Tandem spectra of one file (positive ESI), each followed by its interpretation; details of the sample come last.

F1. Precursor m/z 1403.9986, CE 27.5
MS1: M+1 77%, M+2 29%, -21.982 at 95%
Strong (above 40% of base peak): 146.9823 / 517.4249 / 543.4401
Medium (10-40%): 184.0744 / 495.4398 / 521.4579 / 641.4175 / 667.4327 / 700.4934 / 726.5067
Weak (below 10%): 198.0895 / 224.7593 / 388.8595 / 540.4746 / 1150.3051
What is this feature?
Best ion formula, uncertain: C76H145N2O16P2+. Another ion of the same compound would help confirm this. Much of the strong signal is not assigned to this ion. It comes off at 7.2 min.

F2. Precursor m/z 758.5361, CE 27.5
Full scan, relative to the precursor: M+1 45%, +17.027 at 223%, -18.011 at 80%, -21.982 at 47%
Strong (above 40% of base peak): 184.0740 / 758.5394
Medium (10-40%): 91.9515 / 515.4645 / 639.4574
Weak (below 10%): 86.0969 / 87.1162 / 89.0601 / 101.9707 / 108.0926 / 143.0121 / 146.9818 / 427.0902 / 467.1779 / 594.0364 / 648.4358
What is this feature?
Small ions: 89.0601 C4H9O2+, 87.1162 C6H15+, 86.0969 C5H12N+. It comes off at 6.9 min.

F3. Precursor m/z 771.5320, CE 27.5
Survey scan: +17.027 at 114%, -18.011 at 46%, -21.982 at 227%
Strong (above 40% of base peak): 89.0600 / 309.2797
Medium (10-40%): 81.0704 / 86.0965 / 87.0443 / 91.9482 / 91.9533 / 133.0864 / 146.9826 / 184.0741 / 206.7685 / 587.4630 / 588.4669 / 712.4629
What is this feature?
Neutral losses: C3H9N to 712.4629. Small ions: 89.0600 C4H9O2+, 87.0443 C4H7O2+, 86.0965 C5H12N+, 81.0704 C6H9+. Possible markers: 89.0600 (polyethylene glycol unit). It comes off at 7.1 min.

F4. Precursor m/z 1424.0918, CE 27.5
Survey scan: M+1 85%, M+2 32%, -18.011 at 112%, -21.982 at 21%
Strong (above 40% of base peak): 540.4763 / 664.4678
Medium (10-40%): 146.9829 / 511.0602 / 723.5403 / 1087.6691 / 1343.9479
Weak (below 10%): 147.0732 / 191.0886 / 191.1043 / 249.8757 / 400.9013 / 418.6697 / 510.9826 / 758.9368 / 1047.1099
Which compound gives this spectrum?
Composition C78H154N4NaO12P2+; not identified further. Another ion of the same compound would help confirm this. Much of the strong signal is not assigned to this ion. It comes off at 7.2 min.

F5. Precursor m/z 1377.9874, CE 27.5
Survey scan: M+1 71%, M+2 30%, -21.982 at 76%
Strong (above 40% of base peak): 146.9822 [C2H5NaO4P+] / 517.4247 / 641.4172 / 700.4919
Medium (10-40%): 495.4417
Weak (below 10%): 184.0749 / 242.0511 / 517.3547
Identity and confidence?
Best ion formula, uncertain: C72H144N2NaO16P2+. It comes off at 7.1 min.

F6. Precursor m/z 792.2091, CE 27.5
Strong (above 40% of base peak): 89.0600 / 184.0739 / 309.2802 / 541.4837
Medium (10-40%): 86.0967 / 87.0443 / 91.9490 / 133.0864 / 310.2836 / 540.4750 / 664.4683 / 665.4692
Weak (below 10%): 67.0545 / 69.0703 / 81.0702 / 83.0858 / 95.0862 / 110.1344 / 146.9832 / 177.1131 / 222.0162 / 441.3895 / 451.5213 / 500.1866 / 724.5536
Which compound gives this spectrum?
Small ions: 95.0862 C7H11+, 89.0600 C4H9O2+, 87.0443 C4H7O2+, 86.0967 C5H12N+, 83.0858 C6H11+, 81.0702 C6H9+, 69.0703 C5H9+, 67.0545 C5H7+. Possible markers: 89.0600 (polyethylene glycol unit). It comes off at 7.1 min.

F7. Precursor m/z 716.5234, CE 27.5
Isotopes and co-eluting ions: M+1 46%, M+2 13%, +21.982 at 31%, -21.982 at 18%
Strong (above 40% of base peak): 184.0739 [C5H15NO4P+]
Weak (below 10%): 60.0814 / 61.0532 / 86.0968 [C5H12N+] / 91.9539 / 123.0459 / 133.1579 / 146.9822 / 162.9569 / 222.0142 / 280.1728 / 313.0860 / 407.2489 / 437.8554 / 497.4491 / 528.0298 / 557.8641
Annotation?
Best ion formula, uncertain: C39H75NO8P+. It comes off at 6.9 min.

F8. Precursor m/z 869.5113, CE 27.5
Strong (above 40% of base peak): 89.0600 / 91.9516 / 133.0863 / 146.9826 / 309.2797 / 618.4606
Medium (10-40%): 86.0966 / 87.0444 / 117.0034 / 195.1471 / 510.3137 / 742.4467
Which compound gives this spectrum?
Small ions: 89.0600 C4H9O2+, 87.0444 C4H7O2+, 86.0966 C5H12N+. Possible markers: 89.0600 (polyethylene glycol unit), 86.0966 (leucine or isoleucine immonium). The spectrum may be mixed. It comes off at 6.9 min.

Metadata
Organism or sample type: Mus musculus
Instrument: Thermo Q Exactive Orbitrap
Sample: material: blood plasma; treatment: vehicle; medium: linoleic acid-enriched diet; diet: LA
Project: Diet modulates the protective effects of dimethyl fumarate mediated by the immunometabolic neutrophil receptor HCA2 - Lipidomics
